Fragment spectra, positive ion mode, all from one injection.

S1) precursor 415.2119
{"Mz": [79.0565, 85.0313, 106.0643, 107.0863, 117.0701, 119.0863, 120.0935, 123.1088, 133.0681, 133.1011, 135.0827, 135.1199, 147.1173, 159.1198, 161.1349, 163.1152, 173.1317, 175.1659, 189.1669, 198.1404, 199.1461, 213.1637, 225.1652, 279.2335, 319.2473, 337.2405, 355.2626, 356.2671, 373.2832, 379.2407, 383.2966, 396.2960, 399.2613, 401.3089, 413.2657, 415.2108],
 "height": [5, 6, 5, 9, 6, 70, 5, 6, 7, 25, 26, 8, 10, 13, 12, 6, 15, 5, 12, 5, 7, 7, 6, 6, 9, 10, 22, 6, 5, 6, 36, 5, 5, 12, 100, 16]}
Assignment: C24H31O6+; most likely C24H30O6 as [M+H]+. No structure assigned. Much of the strong signal is not assigned to this ion. Eluted at 6.7 min.

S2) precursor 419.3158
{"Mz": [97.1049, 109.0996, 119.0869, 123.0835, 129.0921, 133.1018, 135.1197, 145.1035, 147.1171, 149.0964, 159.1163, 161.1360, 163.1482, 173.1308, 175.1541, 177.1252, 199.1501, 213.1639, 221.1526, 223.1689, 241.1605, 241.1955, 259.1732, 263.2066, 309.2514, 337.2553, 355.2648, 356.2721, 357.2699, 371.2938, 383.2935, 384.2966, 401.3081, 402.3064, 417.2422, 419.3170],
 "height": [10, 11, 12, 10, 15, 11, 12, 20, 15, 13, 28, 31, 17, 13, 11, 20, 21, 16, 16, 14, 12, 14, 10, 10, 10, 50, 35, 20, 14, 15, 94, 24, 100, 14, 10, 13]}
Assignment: C26H43O4+; most likely C26H42O4 as [M+H]+. No structure assigned. Eluted at 6.7 min.

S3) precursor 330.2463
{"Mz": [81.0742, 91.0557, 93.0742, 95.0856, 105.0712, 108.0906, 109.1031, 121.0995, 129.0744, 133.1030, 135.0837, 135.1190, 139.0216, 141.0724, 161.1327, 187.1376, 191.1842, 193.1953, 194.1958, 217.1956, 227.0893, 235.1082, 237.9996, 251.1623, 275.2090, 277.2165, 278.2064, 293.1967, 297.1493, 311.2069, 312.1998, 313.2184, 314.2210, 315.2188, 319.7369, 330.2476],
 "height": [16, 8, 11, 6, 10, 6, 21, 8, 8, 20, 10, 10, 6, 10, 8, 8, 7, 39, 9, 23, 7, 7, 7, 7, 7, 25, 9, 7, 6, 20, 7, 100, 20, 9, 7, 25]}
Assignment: Best ion formula, uncertain: C18H36NO2S+. This scan alone may not settle the call. Eluted at 6.8 min.

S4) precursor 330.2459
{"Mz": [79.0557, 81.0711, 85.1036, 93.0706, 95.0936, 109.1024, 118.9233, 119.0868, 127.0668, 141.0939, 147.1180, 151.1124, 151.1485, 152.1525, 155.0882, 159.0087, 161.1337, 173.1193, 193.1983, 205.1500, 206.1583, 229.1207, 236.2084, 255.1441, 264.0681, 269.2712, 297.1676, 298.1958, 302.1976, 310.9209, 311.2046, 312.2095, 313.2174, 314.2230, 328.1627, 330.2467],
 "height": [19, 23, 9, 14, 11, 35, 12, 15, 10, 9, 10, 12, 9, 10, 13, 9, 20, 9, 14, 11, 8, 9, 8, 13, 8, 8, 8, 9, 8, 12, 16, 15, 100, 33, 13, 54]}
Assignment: Best ion formula, uncertain: C18H36NO2S+. This scan alone may not settle the call. Eluted at 6.8 min.

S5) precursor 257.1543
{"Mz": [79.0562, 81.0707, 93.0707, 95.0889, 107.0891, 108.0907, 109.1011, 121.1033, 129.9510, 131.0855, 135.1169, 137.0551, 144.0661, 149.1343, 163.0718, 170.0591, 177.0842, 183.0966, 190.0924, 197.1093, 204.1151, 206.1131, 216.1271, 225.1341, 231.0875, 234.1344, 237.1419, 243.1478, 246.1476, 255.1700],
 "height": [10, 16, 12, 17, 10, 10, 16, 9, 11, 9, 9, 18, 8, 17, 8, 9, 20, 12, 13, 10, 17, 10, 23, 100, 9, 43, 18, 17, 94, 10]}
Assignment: By mass alone: 135.1169 C10H15+, 131.0855 C10H11+, 109.1011 C8H13+, 93.0707 C7H9+, 81.0707 C6H9+. Eluted at 6.9 min.

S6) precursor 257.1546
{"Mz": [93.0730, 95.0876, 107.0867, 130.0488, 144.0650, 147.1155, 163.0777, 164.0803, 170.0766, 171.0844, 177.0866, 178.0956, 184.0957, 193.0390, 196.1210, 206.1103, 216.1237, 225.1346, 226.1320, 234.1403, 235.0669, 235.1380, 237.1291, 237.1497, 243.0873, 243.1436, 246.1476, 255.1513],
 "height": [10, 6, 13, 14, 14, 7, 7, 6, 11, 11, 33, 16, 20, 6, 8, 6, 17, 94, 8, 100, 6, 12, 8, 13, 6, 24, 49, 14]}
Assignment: Precursor loses HF to 237.1497. By mass alone: 107.0867 C8H11+. Eluted at 6.9 min.

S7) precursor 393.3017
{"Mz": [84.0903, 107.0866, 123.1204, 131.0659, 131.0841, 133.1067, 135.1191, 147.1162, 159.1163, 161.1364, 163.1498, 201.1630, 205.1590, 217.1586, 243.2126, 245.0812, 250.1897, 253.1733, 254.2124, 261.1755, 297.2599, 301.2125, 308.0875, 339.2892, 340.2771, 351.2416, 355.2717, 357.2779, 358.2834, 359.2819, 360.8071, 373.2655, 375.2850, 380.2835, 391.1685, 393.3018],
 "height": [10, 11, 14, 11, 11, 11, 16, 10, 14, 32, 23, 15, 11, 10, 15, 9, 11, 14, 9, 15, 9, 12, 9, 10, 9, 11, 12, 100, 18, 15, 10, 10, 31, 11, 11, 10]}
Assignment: Best ion formula, uncertain: C24H41O4+. Eluted at 7.0 min.

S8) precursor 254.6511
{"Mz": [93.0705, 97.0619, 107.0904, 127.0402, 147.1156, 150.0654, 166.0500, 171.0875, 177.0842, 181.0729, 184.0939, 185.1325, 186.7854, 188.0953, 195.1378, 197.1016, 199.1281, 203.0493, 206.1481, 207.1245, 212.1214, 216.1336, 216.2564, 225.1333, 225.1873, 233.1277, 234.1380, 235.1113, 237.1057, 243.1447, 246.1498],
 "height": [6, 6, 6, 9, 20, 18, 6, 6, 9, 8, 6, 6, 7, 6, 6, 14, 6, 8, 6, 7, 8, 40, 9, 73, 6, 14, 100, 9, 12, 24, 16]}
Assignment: No confident match or formula. Eluted at 7.0 min.

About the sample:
Source: Mus musculus
Acquired on: maXis
Preparation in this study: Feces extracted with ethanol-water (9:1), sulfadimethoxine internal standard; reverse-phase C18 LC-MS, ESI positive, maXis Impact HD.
Treatment: high-fat diet
Health: Colon, NASH, obese, CD8KO
Strain: C57Bl/6
Genotype: Cd8a knockout
Antibiotics: none
Material: feces
Extract: ethanol-water (9:1)
Method: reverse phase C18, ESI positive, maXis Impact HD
Time: 11 months
Title: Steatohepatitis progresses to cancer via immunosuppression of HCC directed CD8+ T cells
